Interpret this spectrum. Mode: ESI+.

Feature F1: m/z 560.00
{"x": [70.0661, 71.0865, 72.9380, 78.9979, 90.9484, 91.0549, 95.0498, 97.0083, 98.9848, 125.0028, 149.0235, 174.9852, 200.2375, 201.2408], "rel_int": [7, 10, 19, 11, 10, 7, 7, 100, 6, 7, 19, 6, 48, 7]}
Likely inorganic or metal-containing ion. A better scan would help confirm this. (p = 0.78). tR 25.4 min.

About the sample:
MS platform: Q Exactive
Material: sewage sludge
Title: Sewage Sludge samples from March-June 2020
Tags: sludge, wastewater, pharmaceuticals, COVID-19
